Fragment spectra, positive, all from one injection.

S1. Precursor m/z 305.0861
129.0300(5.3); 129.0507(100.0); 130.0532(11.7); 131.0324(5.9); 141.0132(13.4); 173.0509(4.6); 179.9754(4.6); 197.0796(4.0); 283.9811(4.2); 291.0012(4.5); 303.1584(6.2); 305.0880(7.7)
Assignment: The ion is C12H17O9+. A better scan would help confirm this. Much of the strong signal is not assigned to this ion. RT = 1.1 min

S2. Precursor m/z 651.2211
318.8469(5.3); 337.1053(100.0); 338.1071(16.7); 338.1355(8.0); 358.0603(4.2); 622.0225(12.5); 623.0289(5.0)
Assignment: Ion formula probably C36H36NaO10+. RT = 1.1 min

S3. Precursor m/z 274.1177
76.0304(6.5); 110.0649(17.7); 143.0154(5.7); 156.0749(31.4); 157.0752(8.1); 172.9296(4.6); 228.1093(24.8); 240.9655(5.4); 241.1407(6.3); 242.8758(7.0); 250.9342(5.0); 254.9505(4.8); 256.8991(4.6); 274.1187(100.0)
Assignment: The ion is C14H16N3O3+. A better scan would help confirm this. RT = 1.2 min

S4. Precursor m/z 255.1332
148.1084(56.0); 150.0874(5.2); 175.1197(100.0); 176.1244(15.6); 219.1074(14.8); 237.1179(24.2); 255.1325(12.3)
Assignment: [M+H]+ of C12H18N2O4; best candidate, uncertain: pyrraline, NC(CCCCn1c(C=O)ccc1CO)C(=O)O. RT = 1.2 min.
Possible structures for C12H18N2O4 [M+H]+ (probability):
pyrraline, NC(CCCCn1c(C=O)ccc1CO)C(=O)O (0.64)
NCCCCC(C(=O)O)n1c(C=O)ccc1CO (in silico) (0.03)
something else (0.33)

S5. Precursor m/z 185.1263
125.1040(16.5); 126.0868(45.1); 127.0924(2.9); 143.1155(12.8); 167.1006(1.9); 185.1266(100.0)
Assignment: Ion formula probably C9H17N2O2+. A better scan would help confirm this. RT = 1.2 min

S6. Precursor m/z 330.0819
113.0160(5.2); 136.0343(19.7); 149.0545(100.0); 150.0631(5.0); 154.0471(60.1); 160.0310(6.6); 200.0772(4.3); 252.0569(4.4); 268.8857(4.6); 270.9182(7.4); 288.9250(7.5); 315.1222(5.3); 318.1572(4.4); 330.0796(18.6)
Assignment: Ion formula probably C13H16NO9+. A better scan would help confirm this. RT = 1.3 min

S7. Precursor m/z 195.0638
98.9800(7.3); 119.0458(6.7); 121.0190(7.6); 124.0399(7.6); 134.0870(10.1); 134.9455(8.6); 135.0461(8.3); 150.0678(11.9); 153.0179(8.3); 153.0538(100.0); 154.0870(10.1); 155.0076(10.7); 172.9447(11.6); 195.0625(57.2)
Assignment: C10H11O4+; most likely C10H10O4 as [M+H]+. No structure assigned. RT = 1.3 min.
Annotated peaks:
153.0179: C7H5O4+ (loss of C3H6)
153.0538: C8H9O3+ (loss of C2H2O)
195.0625: C10H11O4+ precursor

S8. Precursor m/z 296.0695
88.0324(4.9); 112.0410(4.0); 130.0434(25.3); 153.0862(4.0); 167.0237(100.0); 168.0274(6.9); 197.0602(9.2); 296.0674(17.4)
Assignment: Candidate ion formulas, none certain: C12H14N3O4S+ (score 0.56, explains 65%). Top candidate: [M+H]+ of C12H13N3O4S. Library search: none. RT = 1.4 min

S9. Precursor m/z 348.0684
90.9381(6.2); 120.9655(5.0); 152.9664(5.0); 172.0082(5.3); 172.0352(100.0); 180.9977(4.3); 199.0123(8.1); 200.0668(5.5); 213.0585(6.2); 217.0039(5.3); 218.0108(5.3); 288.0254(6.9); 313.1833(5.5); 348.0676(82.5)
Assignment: Ion formula probably C14H15NNaO8+. Another ion of the same compound would help confirm this. RT = 1.4 min.
Annotated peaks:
152.9664: C2HO8+
172.0082: C2H6NO8+
172.0352: C8H7NNaO2+
180.9977: C4H5O8+
200.0668: C10H11NNaO2+
348.0676: C14H15NNaO8+ precursor

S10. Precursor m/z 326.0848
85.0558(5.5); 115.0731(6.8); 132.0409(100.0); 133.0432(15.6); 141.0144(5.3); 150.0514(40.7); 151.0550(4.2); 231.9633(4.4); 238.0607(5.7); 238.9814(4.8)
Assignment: Ion formula probably C14H16NO8+. Class: Organooxygen compounds. RT = 1.5 min

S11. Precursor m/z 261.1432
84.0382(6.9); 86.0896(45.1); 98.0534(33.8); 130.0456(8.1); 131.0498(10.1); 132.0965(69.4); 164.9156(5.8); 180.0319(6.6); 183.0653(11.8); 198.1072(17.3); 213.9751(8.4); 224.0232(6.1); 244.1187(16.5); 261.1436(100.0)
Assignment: The ion is C11H21N2O5+. A better scan would help confirm this. Much of the strong signal is not assigned to this ion. RT = 1.5 min

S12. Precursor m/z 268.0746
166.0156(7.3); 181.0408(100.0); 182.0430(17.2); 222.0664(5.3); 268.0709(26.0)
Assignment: [M+H]+ of C11H13N3O3S, probably COc1ccc2nc(SCC(N)C(=O)O)[nH]c2c1. RT = 1.5 min.
Annotated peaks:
222.0664: C10H12N3OS+ (loss of CH2O2)
268.0709: C11H14N3O3S+ precursor
Possible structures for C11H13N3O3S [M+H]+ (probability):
COc1ccc2nc(SCC(N)C(=O)O)[nH]c2c1 (0.70)
something else (0.30)

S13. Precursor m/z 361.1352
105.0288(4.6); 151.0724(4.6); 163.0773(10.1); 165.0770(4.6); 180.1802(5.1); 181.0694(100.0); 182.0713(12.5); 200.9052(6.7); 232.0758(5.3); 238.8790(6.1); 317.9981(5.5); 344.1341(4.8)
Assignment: [2M+H]+ of C7H8N4O2; best candidate, uncertain: Theophylline, Cn1c(=O)c2[nH]cnc2n(C)c1=O. Another ion of the same compound would help confirm this. RT = 1.6 min.
Annotated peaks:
105.0288: C2H5N2O3+
165.0770: C7H9N4O+

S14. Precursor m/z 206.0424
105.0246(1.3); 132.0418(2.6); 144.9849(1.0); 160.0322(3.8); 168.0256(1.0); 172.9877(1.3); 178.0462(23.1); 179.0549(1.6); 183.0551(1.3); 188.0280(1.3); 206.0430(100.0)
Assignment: The ion is C10H8NO4+. A better scan would help confirm this. RT = 1.8 min

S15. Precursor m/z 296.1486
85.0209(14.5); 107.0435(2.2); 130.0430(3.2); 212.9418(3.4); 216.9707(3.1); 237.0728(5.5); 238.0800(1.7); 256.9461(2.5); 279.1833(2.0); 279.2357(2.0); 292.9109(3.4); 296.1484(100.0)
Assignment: Ion formula probably C15H22NO5+. A better scan would help confirm this. RT = 1.8 min

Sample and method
Source: Homo sapiens
Instrument: maXis
Sample metadata: material: urine; clinical group: healthy
Title: DrugMetabolism
